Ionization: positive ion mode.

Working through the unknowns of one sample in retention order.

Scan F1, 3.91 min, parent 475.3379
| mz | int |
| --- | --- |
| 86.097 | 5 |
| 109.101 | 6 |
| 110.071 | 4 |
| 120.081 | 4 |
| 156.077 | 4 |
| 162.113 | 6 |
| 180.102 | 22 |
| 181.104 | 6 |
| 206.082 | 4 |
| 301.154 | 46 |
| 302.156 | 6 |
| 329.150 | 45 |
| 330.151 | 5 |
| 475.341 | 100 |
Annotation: Fragments with one fitting formula: 156.077 C6H10N3O2+, 120.081 C8H10N+, 110.071 C5H8N3+, 109.101 C8H13+, 86.097 C5H12N+.

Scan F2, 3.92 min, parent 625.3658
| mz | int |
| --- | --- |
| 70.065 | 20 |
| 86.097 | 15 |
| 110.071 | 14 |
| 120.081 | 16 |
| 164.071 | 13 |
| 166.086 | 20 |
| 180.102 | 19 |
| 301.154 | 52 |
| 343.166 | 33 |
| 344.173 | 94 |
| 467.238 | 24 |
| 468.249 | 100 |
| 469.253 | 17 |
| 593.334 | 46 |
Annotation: Fragments with one fitting formula: 120.081 C8H10N+, 110.071 C5H8N3+, 86.097 C5H12N+, 70.065 C4H8N+. Possible markers: 120.081 (phenylalanine immonium), 86.097 (leucine or isoleucine immonium), 70.065 (proline immonium).

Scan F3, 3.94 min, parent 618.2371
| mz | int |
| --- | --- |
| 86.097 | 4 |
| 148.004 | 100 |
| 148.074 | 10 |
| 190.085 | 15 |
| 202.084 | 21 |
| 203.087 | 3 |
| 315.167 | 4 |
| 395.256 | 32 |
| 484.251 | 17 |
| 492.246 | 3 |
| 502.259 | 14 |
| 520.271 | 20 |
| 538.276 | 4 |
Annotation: Tentatively 3-Sulfocholyltaurine, CC(CCC(=O)NCCS(=O)(=O)O)C1CCC2C3C(O)CC4CC(OS(=O)(=O)O)CCC4(C)C3CC(O)C12C or a related isomer (C26H45NO10S2, [M+Na]+). Likely class: Steroids and steroid derivatives.
Ranked candidates for C26H45NO10S2 [M+Na]+: 3-Sulfocholyltaurine, CC(CCC(=O)NCCS(=O)(=O)O)C1CCC2C3C(O)CC4CC(OS(=O)(=O)O)CCC4(C)C3CC(O)C12C (13%); CC(CCC(=O)NCCS(=O)(=O)O)C1CCC2C3C(OS(=O)(=O)O)CC4CC(O)CCC4(C)C3CC(O)C12C (9%); CC(CCC(=O)NCCS(=O)(=O)O)C1CCC2C3C(OS(=O)(=O)O)C(O)C4CC(O)CCC4(C)C3CCC12C (7%); none of these (71%)

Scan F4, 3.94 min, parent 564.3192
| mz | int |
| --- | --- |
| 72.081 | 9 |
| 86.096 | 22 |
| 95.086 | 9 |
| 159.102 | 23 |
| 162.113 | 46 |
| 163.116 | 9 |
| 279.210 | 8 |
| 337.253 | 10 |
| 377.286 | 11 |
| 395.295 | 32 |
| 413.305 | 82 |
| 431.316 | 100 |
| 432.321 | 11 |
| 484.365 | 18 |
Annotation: Mass differences fit SO3 to 484.365. Tentative composition C27H50NO9S+.

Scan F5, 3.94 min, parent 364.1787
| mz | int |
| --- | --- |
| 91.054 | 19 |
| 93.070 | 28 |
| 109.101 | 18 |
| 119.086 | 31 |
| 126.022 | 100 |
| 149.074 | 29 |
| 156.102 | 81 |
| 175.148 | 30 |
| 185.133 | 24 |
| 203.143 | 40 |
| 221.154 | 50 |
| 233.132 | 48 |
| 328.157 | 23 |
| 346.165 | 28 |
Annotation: Mass differences fit 2 H2O to 328.157. A weak lead: FA 14:2;O2 amide of taurine, C16H29NO6S, [M+H]+.

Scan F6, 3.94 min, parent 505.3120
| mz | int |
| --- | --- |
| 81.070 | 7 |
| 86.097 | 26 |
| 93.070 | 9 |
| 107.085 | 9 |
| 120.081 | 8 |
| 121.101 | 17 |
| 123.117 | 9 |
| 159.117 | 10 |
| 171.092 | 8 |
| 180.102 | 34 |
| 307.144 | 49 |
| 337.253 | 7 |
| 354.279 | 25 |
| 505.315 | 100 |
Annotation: Fragments with one fitting formula: 159.117 C12H15+, 123.117 C9H15+, 121.101 C9H13+, 107.085 C8H11+, 86.097 C5H12N+. Possible markers: 86.097 (leucine or isoleucine immonium).

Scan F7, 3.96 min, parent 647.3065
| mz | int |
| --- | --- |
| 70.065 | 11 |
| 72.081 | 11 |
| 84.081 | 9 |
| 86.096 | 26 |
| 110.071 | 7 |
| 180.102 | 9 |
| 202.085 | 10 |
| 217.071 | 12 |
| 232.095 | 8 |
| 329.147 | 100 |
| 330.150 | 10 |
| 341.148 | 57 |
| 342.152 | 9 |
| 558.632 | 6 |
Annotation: Tentative composition C33H44N4NaO8+. Another ion of the same compound would help confirm this.

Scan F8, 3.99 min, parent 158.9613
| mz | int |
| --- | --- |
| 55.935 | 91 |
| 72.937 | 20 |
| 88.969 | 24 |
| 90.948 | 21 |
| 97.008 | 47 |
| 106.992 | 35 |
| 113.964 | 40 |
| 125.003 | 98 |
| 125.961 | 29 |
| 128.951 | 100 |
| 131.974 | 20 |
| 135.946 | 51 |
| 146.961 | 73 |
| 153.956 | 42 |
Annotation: Reads as inorganic or metal-containing ion.

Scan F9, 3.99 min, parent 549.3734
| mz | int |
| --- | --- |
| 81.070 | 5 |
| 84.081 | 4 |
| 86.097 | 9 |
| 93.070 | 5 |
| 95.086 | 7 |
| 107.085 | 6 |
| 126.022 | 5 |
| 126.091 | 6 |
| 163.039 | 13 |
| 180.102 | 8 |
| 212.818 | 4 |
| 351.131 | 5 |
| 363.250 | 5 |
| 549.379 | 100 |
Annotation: Fragments with one fitting formula: 107.085 C8H11+, 95.086 C7H11+, 93.070 C7H9+, 86.097 C5H12N+, 81.070 C6H9+. Possible markers: 86.097 (leucine or isoleucine immonium).

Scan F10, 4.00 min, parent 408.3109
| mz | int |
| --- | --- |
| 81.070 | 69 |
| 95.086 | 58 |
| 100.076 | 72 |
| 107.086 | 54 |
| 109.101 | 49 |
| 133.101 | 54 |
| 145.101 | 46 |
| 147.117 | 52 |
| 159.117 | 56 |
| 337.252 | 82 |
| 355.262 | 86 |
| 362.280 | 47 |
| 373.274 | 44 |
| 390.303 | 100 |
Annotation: Mass differences fit H2O + NH3 to 373.274. Fragments with one fitting formula: 159.117 C12H15+, 133.101 C10H13+, 107.086 C8H11+, 95.086 C7H11+, 81.070 C6H9+.

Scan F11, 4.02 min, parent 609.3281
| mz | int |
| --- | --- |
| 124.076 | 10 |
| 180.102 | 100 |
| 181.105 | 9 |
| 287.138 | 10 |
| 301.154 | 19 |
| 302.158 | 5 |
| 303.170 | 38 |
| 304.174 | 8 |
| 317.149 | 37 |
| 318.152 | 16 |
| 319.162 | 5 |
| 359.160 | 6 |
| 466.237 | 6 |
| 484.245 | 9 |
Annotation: Ion C33H45N4O7+, likely [M+H]+ of C33H44N4O7; structure open. Likely class: Tetrapyrroles and derivatives.
Ranked candidates for C33H44N4O7 [M+H]+: CCC1=C(C)C(Cc2[nH]c(Cc3[nH]c(CC4NC(=O)C(C)=C4CCO)c(C)c3CCC(=O)O)c(CCC(=O)O)c2C)NC1=O (30%); CC=C1C(=O)NC(Cc2[nH]c(Cc3[nH]c(=CC4NC(=O)C(C)C4CC)c(=CO)c3CCC(=O)O)c(CCC(=O)O)c2C)C1C (4%); CCC1C(=O)NC(Cc2[nH]c(Cc3[nH]c(C=C4NC(=O)C(C)C4CC)c(C)c3CCC(=O)O)c(CCC(=O)O)c2C)C1=CO (4%); none of these (62%)

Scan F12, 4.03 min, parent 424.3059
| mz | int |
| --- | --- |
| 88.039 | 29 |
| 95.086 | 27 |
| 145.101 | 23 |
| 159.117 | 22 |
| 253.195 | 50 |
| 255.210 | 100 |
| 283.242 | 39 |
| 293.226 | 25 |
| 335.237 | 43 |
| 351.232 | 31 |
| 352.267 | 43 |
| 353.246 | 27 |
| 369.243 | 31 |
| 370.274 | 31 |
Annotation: Mass differences fit 3 H2O to 370.274. Tentative composition C24H42NO5+. Likely class: Steroids and steroid derivatives.

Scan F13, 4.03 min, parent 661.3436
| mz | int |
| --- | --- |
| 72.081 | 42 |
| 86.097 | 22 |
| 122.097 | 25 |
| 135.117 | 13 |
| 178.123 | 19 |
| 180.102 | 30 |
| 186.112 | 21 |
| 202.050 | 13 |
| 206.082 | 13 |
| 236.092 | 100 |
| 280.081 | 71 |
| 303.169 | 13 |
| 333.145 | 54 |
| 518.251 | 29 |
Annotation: Fragments with one fitting formula: 135.117 C10H15+, 122.097 C8H12N+, 86.097 C5H12N+, 72.081 C4H10N+. Possible markers: 86.097 (leucine or isoleucine immonium).

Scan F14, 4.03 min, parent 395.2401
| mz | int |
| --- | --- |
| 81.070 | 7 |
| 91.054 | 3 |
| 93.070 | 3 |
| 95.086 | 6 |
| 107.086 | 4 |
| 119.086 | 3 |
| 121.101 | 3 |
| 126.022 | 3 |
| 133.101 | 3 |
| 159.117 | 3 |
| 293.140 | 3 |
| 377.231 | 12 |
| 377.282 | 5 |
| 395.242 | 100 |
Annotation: Mass differences fit H2O to 377.231. Fragments with one fitting formula: 133.101 C10H13+, 107.086 C8H11+, 95.086 C7H11+, 93.070 C7H9+, 81.070 C6H9+.

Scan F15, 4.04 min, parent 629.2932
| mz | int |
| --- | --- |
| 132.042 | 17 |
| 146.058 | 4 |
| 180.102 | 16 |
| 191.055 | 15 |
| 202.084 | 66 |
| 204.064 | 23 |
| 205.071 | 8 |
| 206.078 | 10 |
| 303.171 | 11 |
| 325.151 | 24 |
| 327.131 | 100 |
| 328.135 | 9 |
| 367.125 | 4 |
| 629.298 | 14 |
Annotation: Ion C33H42N4NaO7+, likely [M+Na]+ of C33H42N4O7; structure open. Likely class: Tetrapyrroles and derivatives.

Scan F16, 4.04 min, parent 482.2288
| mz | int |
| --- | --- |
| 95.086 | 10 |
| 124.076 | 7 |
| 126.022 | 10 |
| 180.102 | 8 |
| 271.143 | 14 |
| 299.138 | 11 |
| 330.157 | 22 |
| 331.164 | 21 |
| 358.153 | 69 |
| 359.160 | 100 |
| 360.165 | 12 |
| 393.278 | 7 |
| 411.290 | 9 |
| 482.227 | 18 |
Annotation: Ion C26H32N3O6+, likely [M+H]+ of C26H31N3O6; structure open. Likely class: Tetrapyrroles and derivatives.

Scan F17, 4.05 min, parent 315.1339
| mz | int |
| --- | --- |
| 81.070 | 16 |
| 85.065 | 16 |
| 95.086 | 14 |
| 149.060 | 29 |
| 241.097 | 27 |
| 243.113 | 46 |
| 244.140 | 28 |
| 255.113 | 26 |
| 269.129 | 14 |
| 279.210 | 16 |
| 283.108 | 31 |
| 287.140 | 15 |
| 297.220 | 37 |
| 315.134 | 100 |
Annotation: Mass differences fit CO to 287.140, CH4O to 283.108, CH2O2 to 269.129, C2H4O2 to 255.113. Ion C17H19N2O4+, likely [M+H]+ of C17H18N2O4; structure open. This scan alone may not settle the call.

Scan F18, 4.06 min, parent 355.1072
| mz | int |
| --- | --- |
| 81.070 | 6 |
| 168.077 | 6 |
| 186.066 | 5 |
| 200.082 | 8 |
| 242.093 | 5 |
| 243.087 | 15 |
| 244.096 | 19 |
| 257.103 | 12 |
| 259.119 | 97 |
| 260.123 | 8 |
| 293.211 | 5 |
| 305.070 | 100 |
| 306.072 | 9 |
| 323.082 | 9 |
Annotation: Ion C14H19N4O5S+, likely [M+H]+ of C14H18N4O5S; structure open.

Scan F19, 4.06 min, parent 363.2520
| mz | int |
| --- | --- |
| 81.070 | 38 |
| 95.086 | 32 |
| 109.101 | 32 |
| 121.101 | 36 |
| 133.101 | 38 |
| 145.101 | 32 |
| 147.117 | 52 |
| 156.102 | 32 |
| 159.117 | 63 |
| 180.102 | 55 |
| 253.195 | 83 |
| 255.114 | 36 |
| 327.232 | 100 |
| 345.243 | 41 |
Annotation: Mass differences fit H2O to 345.243, 2 H2O to 327.232. Fragments with one fitting formula: 159.117 C12H15+, 147.117 C11H15+, 133.101 C10H13+, 121.101 C9H13+, 81.070 C6H9+.

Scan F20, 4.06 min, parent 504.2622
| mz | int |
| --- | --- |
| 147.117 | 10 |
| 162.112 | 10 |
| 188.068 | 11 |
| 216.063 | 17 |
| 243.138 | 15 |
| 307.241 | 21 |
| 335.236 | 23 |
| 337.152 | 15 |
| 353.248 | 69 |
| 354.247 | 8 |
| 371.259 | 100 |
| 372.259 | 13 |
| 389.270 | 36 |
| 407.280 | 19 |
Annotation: Ion C24H42NO8S+, likely [M+NH4]+ of C24H38O8S; structure open.

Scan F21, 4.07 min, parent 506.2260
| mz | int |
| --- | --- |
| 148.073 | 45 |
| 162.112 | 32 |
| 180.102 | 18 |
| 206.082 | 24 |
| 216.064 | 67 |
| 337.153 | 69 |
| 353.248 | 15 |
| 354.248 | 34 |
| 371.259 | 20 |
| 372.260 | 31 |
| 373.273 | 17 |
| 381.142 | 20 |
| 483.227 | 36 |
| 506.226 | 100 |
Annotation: Tentative composition C26H33N3NaO6+. This scan alone may not settle the call.

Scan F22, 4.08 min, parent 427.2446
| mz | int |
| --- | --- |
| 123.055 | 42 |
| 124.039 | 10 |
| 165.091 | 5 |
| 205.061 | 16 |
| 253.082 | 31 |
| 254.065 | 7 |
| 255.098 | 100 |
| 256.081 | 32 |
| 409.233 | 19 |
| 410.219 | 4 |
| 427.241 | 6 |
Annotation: Mass differences fit H2O to 409.233. Tentative composition C24H36NaO5+. Another ion of the same compound would help confirm this.

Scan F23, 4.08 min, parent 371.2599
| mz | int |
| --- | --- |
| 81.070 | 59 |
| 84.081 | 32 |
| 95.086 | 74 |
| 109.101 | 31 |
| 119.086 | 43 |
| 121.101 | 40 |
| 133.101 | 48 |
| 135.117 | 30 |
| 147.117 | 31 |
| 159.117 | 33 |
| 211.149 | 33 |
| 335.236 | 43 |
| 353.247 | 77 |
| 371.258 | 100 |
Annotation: Fragments with one fitting formula: 133.101 C10H13+, 121.101 C9H13+, 119.086 C9H11+, 95.086 C7H11+, 81.070 C6H9+.

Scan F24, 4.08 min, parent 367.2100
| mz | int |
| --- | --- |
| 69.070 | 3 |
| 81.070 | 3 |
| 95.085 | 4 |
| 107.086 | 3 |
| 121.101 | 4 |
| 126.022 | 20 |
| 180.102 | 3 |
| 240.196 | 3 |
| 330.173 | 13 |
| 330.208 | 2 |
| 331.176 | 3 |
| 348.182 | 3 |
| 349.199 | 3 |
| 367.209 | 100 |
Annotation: Mass differences fit H2O to 349.199. Tentative composition C20H31O6+. This scan alone may not settle the call.

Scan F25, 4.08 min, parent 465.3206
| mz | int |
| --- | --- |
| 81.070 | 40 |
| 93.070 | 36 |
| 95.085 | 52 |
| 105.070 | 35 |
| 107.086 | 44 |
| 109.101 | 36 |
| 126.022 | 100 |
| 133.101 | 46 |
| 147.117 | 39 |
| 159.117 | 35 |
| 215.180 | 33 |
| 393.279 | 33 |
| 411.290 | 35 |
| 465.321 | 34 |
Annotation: Mass differences fit 3 H2O to 411.290. Composition C27H45O6+; not identified further. Likely class: Steroids and steroid derivatives.

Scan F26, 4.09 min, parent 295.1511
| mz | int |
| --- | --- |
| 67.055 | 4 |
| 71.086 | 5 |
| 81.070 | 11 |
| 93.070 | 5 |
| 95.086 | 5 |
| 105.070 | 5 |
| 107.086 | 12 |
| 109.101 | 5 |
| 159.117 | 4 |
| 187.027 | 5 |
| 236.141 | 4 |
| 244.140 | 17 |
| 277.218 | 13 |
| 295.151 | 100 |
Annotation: Tentative composition C14H24NaO5+. Another ion of the same compound would help confirm this.

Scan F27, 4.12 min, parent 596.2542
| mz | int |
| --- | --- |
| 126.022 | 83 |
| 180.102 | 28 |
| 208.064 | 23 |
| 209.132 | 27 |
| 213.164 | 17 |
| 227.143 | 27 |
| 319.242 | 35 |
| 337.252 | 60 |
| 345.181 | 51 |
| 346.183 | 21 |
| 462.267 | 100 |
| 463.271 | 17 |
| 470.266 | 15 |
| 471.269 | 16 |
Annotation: Tentatively 3-Sulfocholyltaurine, CC(CCC(=O)NCCS(=O)(=O)O)C1CCC2C3C(O)CC4CC(OS(=O)(=O)O)CCC4(C)C3CC(O)C12C or a related isomer (C26H45NO10S2, [M+H]+). Likely class: Steroids and steroid derivatives.
Ranked candidates for C26H45NO10S2 [M+H]+: 3-Sulfocholyltaurine, CC(CCC(=O)NCCS(=O)(=O)O)C1CCC2C3C(O)CC4CC(OS(=O)(=O)O)CCC4(C)C3CC(O)C12C (14%); CC(CCC(=O)NCCS(=O)(=O)O)C1CCC2C3C(OS(=O)(=O)O)CC4CC(O)CCC4(C)C3CC(O)C12C (6%); CC(CCC(=O)NCCS(=O)(=O)O)C1CCC2C3C(OS(=O)(=O)O)C(O)C4CC(O)CCC4(C)C3CCC12C (3%); none of these (77%)

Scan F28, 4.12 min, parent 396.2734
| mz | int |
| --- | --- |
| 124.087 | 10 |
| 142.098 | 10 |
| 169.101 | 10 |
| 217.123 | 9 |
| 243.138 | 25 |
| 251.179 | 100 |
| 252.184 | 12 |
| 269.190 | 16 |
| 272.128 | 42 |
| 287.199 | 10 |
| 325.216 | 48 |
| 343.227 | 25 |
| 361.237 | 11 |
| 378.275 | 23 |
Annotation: Mass differences fit H2O + NH3 to 361.237. Ion C22H38NO5+, likely [M+NH4]+ of C22H34O5; structure open. Likely class: Steroids and steroid derivatives.

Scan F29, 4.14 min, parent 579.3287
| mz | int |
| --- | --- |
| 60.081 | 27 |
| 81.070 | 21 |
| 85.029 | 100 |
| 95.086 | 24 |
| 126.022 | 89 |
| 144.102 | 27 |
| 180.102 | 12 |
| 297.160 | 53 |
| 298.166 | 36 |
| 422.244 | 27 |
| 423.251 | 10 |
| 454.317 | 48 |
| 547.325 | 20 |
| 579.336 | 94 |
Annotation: Fragments with one fitting formula: 95.086 C7H11+, 85.029 C4H5O2+, 81.070 C6H9+, 60.081 C3H10N+. Possible markers: 85.029 (the acylcarnitine marker). Formula candidates: C30H47N2O9+ 0.12.
